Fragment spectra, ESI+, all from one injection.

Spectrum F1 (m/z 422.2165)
119.086 = 35 "C9H11+", 133.102 = 29, 327.160 = 28 "C20H23O4+", 341.175 = 52 "C21H25O4+", 345.170 = 30 "C20H25O5+", 359.186 = 53 "C21H27O5+", 369.171 = 39 "C22H25O5+", 387.180 = 100, 387.227 = 37, 405.191 = 84 "C22H29O7+"
Call: Ion C22H32NO7+, likely [M+NH4]+ of C22H28O7; structure open. Estimated probability 0.93. tR 7.9 min.

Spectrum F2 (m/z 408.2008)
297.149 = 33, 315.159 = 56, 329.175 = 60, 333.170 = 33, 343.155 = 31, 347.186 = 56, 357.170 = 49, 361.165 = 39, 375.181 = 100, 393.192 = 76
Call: Reads as metal adduct ion. Estimated probability 0.60. tR 7.9 min.

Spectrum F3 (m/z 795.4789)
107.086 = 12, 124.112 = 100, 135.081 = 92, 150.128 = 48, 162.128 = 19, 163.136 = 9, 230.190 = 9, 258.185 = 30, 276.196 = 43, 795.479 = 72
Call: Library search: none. No formula scored well. By mass alone: 162.128 C11H16N+, 150.128 C10H16N+, 135.081 C9H11O+, 124.112 C8H14N+, 107.086 C8H11+. tR 7.9 min.

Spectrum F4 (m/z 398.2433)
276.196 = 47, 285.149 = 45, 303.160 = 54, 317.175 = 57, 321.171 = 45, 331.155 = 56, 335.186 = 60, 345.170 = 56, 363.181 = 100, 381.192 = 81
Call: Probably not a sample metabolite as such: calcium adduct ion, CaC17H39N2O4Na+. Estimated probability 0.52. tR 7.9 min.

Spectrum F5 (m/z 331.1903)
211.112 = 28 "C15H15O+", 225.127 = 29 "C16H17O+", 267.139 = 24 "C18H19O2+", 277.236 = 76, 285.149 = 32 "C18H21O3+", 285.185 = 32 "C19H25O2+", 295.246 = 51, 313.144 = 35, 313.180 = 53 "C20H25O3+", 331.191 = 100 "precursor"
Call: Ion formula C20H27O4+; adduct and structure open. Estimated probability 1.00. tR 8.0 min.

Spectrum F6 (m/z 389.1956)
107.086 = 22 "C8H11+", 119.086 = 28 "C9H11+", 145.101 = 22, 311.164 = 24 "C20H23O3+", 325.180 = 33 "C21H25O3+", 329.175 = 27 "C20H25O4+", 343.191 = 31 "C21H27O4+", 357.104 = 26, 371.185 = 55, 389.196 = 100 "precursor"
Call: Ion C22H29O6+, likely [M+H]+ of C22H28O6; structure open. Estimated probability 0.72. tR 8.0 min.

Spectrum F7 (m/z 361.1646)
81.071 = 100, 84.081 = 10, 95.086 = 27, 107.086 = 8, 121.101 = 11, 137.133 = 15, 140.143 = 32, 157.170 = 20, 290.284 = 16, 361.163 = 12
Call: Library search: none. Ranked ion formulas (unconfirmed): C12H29N2O8S+ (87% of fragment height). The first would be C12H28N2O8S as [M+H]+. Assuming C12H29N2O8S+: fragments: 157.170 C9H21N2+, 140.143 C9H18N+, 137.133 C10H17+, 121.101 C9H13+, 107.086 C8H11+, 95.086 C7H11+, 84.081 C5H10N+, 81.071 C6H9+. tR 8.0 min.

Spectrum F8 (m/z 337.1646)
83.050 = 75 "C5H7O+", 109.065 = 50 "C7H9O+", 153.055 = 73 "C8H9O3+", 193.122 = 52 "C12H17O2+", 237.110 = 95, 273.149 = 53 "C17H21O3+", 301.144 = 47 "C18H21O4+", 319.154 = 62, 319.191 = 58, 337.164 = 100 "precursor"
Call: Ion formula C18H25O6+; adduct and structure open. Estimated probability 0.98. tR 8.1 min.

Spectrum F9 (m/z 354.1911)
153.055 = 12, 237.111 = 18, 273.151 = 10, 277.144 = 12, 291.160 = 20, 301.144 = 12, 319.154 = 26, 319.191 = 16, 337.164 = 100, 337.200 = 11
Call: Ion C18H28NO6+, likely [M+NH4]+ of C18H24O6; structure open. tR 8.1 min.

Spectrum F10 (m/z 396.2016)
83.050 = 92 "C5H7O+", 315.196 = 51, 319.155 = 55 "C18H23O5+", 333.170 = 73 "C19H25O5+", 343.191 = 58, 347.150 = 49 "C19H23O6+", 361.164 = 100, 361.202 = 83, 379.175 = 91, 379.221 = 50
Call: Ion C20H30NO7+, likely [M+NH4]+ of C20H26O7; structure open. Estimated probability 0.94. tR 8.2 min.

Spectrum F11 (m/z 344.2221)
98.061 = 21 "C5H8NO+", 109.102 = 11 "C8H13+", 157.101 = 15 "C12H13+", 185.096 = 90 "C13H13O+", 202.123 = 21 "C13H16NO+", 207.174 = 12 "C14H23O+", 236.201 = 36 "C15H26NO+", 272.178 = 32 "C18H24O2+•", 308.155 = 57, 344.222 = 100 "precursor"
Call: Best ion formula, uncertain: C21H30NO3+. A better scan would help confirm this. Estimated probability 0.80. tR 8.2 min.
Chance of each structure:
  CC1(C)C(=O)C(=NO)CC2(C)C1=CCC1C3CCC(=O)C3(C)CCC12 as [M+H]+: 9%
  Docebenone, CC1=C(C)C(=O)C(CCCCC#CCCCC#CCO)=C(C)C1=O as [M+NH4]+: 5%
  none of these: 86%

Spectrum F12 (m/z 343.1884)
83.086 = 50 "C6H11+", 93.070 = 38 "C7H9+", 98.985 = 97 "H4O4P+", 101.097 = 38 "C6H13O+", 125.000 = 36 "C2H6O4P+", 143.011 = 78 "C2H8O5P+", 243.099 = 86 "C8H20O6P+", 325.150 = 41, 325.180 = 38, 343.190 = 100 "precursor"
Call: [M+H]+ of C14H31O7P; a weak lead is bis(2-butoxyethyl) 2-hydroxyethyl phosphate, CCCCOCCOP(=O)(OCCO)OCCOCCCC or something close to it. Estimated probability 0.51. tR 8.2 min.
Chance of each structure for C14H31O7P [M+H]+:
  bis(2-butoxyethyl) 2-hydroxyethyl phosphate, CCCCOCCOP(=O)(OCCO)OCCOCCCC: 23%
  none of these: 77%

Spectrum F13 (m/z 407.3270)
81.071 = 29 "C6H9+", 95.086 = 11 "C7H11+", 100.076 = 100 "C5H10NO+", 126.092 = 17 "C7H12NO+", 168.138 = 81 "C10H18NO+", 185.129 = 24 "C9H17N2O2+", 186.113 = 31 "C9H16NO3+", 203.140 = 18 "C9H19N2O3+", 271.202 = 47 "C14H27N2O3+", 407.327 = 47 "precursor"
Call: Ion C24H43N2O3+, likely [M+H]+ of C24H42N2O3; structure open. Estimated probability 0.80. tR 8.2 min.

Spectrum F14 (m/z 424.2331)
119.086 = 26 "C9H11+", 329.138 = 23 "C19H21O5+", 329.175 = 27 "C20H25O4+", 343.191 = 28 "C21H27O4+", 361.201 = 34 "C21H29O5+", 388.205 = 100, 389.150 = 23, 389.198 = 49 "C22H29O6+", 407.159 = 30, 407.215 = 32
Call: Ion C22H34NO7+, likely [M+NH4]+ of C22H30O7; structure open. Estimated probability 0.92. tR 8.3 min.

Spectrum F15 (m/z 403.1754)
93.070 = 89 "C7H9+", 105.070 = 80 "C8H9+", 107.086 = 83 "C8H11+", 133.101 = 97, 159.117 = 87 "C12H15+", 225.128 = 93 "C16H17O+", 327.159 = 94 "C20H23O4+", 369.169 = 79, 387.174 = 100, 387.225 = 82
Call: Best ion formula, uncertain: C22H27O7+. Estimated probability 0.83. tR 8.3 min.

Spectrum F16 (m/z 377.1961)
81.070 = 45 "C6H9+", 107.086 = 49 "C8H11+", 109.065 = 47 "C7H9O+", 157.102 = 43 "C12H13+", 299.165 = 66 "C19H23O3+", 313.180 = 65 "C20H25O3+", 331.190 = 48 "C20H27O4+", 341.174 = 46, 359.185 = 91, 377.196 = 100 "precursor"
Call: Ion C21H29O6+, likely [M+H]+ of C21H28O6; structure open. Estimated probability 0.88. tR 8.3 min.

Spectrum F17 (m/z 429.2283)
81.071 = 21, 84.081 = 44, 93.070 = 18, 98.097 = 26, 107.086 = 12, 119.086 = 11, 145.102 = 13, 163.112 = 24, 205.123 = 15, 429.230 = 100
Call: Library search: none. No formula scored well. By mass alone: 119.086 C9H11+, 107.086 C8H11+, 98.097 C6H12N+, 93.070 C7H9+, 84.081 C5H10N+, 81.071 C6H9+. tR 8.3 min.

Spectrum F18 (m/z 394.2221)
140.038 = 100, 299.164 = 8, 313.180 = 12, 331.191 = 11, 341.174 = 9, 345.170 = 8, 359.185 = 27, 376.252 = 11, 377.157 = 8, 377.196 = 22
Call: Ion C21H32NO6+, likely [M+NH4]+ of C21H28O6; structure open. Much of the strong signal is not assigned to this ion. tR 8.4 min.

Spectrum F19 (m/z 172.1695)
116.107 = 20 "C6H14NO+", 130.159 = 21 "C8H20N+", 172.170 = 100 "precursor"
Call: Ion C10H22NO+, likely [M+H]+ of C10H21NO; structure open. Class: Carboxylic acids and derivatives. Estimated probability 0.99. tR 8.4 min.
Chance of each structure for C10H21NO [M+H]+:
  N,N-Dibutylacetamide, CCCCN(CCCC)C(C)=O: 39%
  none of these: 61%

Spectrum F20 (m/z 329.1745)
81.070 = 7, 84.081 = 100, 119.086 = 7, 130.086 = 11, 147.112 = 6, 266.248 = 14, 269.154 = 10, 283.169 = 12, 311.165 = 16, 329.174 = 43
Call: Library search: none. No formula scored well. Losses from the precursor: H2O to 311.165, CH2O2 to 283.169, C2H4O2 to 269.154. By mass alone: 130.086 C6H12NO2+, 119.086 C9H11+, 84.081 C5H10N+, 81.070 C6H9+. tR 8.5 min.

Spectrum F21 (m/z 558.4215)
84.081 = 10, 93.071 = 9 "C7H9+", 95.086 = 8 "C7H11+", 99.081 = 7 "C6H11O+", 107.086 = 8 "C8H11+", 115.076 = 17 "C6H11O2+", 117.091 = 100 "C6H13O2+", 175.133 = 50 "C9H19O3+", 184.074 = 8, 233.175 = 22 "C12H25O4+"
Call: Likely PPG (9), CC(O)COC(C)COC(C)COC(C)COC(C)COC(C)COC(C)COC(C)COC(C)CO (C27H56O10, [M+NH4]+). Estimated probability 0.79. tR 8.5 min.
Chance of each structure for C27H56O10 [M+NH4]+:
  PPG (9), CC(O)COC(C)COC(C)COC(C)COC(C)COC(C)COC(C)COC(C)COC(C)CO: 79%
  none of these: 21%

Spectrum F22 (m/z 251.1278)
133.101 = 22, 145.101 = 23, 173.133 = 22 "C13H17+", 177.091 = 20 "C11H13O2+", 191.107 = 100 "C12H15O2+", 191.143 = 26, 205.122 = 29 "C13H17O2+", 233.117 = 21, 233.153 = 43, 251.125 = 24
Call: Ion C14H19O4+, likely [M+H]+ of C14H18O4; structure open. Estimated probability 0.85. tR 8.5 min.

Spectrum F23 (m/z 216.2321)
83.086 = 14 "C6H11+", 95.086 = 3, 97.102 = 10 "C7H13+", 111.117 = 4, 122.105 = 4, 124.120 = 2, 150.100 = 3, 198.222 = 100 "C13H28N+", 216.232 = 6 "precursor"
Call: Tentatively the lipid SPB 13:0;O (C13H29NO, [M+H]+). Estimated probability 0.58. tR 8.5 min.

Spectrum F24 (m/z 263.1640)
119.086 = 16 "C9H11+", 133.101 = 16, 157.101 = 17 "C12H13+", 161.096 = 17 "C11H13O+", 203.107 = 17 "C13H15O2+", 203.143 = 21 "C14H19O+", 217.122 = 15 "C14H17O2+", 217.158 = 17, 245.153 = 29, 263.164 = 100 "precursor"
Call: Ion formula C16H23O3+; adduct and structure open. Estimated probability 1.00. tR 8.6 min.

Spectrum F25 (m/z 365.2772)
126.053 = 44 "C4H9NNaO2+", 159.117 = 19 "C12H15+", 240.232 = 31 "C15H30NO+", 262.214 = 47 "C15H29NNaO+", 287.164 = 19, 301.180 = 19, 307.272 = 58, 329.175 = 19, 347.186 = 29, 365.277 = 100 "precursor"
Call: Best ion formula, uncertain: C19H38N2NaO3+. A better scan would help confirm this. Estimated probability 0.88. tR 8.6 min.

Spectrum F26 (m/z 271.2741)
81.071 = 3, 95.086 = 4 "C7H11+", 109.102 = 3, 183.174 = 3, 187.112 = 4, 239.028 = 3, 240.232 = 100 "C15H30NO+", 253.122 = 2, 254.248 = 13 "C16H32NO+", 271.274 = 30 "precursor"
Call: [M+H]+ of C16H34N2O; a weak lead is N-[3-(methylamino)propyl]dodecanamide, CCCCCCCCCCCC(=O)NCCCNC or something close to it. Estimated probability 0.63. tR 8.6 min.
Chance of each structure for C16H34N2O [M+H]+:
  N-[3-(methylamino)propyl]dodecanamide, CCCCCCCCCCCC(=O)NCCCNC: 63%
  none of these: 37%

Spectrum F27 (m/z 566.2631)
91.055 = 45 "C7H7+", 119.086 = 42 "C9H11+", 121.101 = 49 "C9H13+", 131.086 = 46 "C10H11+", 133.101 = 89, 145.101 = 42, 147.117 = 75 "C11H15+", 171.117 = 41 "C13H15+", 213.164 = 100 "C16H21+", 231.174 = 89 "C16H23O+"
Call: Tentatively the lipid SQMG 16:4 (C25H40O11S, [M+NH4]+). Estimated probability 0.56. tR 8.6 min.

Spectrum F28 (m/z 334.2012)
107.086 = 16 "C8H11+", 135.117 = 16 "C10H15+", 171.117 = 15 "C13H15+", 243.138 = 24 "C16H19O2+", 253.158 = 17, 257.155 = 16 "C17H21O2+", 271.170 = 47 "C18H23O2+", 299.165 = 47 "C19H23O3+", 317.174 = 100, 334.204 = 56 "precursor"
Call: Ion C19H28NO4+, likely [M+NH4]+ of C19H24O4; structure open. Estimated probability 0.91. tR 8.7 min.

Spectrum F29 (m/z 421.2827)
93.070 = 15 "C7H9+", 94.066 = 31 "C6H8N+", 95.086 = 13 "C7H11+", 105.070 = 15 "C8H9+", 107.086 = 11 "C8H11+", 119.086 = 15 "C9H11+", 121.101 = 12 "C9H13+", 133.101 = 12, 145.101 = 10, 262.253 = 100 "C18H32N+"
Call: Ion C20H42N2O5P+, likely [M+H]+ of C20H41N2O5P; structure open. Class: Organic phosphoric acids and derivatives. Estimated probability 0.89. tR 8.7 min.
Chance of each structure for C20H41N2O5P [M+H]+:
  CCCCCCCCCC=CCCC=CC(O)C(N)COP(=O)(O)OCCN (in silico): 16%
  none of these: 84%

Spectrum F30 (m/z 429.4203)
81.071 = 36 "C6H9+", 95.086 = 27 "C7H11+", 107.086 = 14 "C8H11+", 109.102 = 19 "C8H13+", 137.133 = 30 "C10H17+", 138.128 = 17 "C9H16N+", 140.143 = 16 "C9H18N+", 208.206 = 37 "C14H26N+", 276.269 = 100 "C19H34N+", 429.420 = 54 "precursor"
Call: [M+H]+ of C29H52N2; a weak lead is CC(C)=CCNCCCCN(CC=C(C)C)CC1C(C)=CCC2C(C)(C)CCCC12C or something close to it. Estimated probability 0.50. tR 8.7 min.
Chance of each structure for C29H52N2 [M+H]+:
  CC(C)=CCNCCCCN(CC=C(C)C)CC1C(C)=CCC2C(C)(C)CCCC12C: 19%
  CC(C)=CCCC(C)=CCCC(C)=CCNCCCCNCC=C(C)CCC=C(C)C (in silico): 10%
  none of these: 71%

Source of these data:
Instrument: Q Exactive
Preparation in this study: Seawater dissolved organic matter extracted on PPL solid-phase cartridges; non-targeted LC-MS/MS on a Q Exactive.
Run type: pooled QC
Project: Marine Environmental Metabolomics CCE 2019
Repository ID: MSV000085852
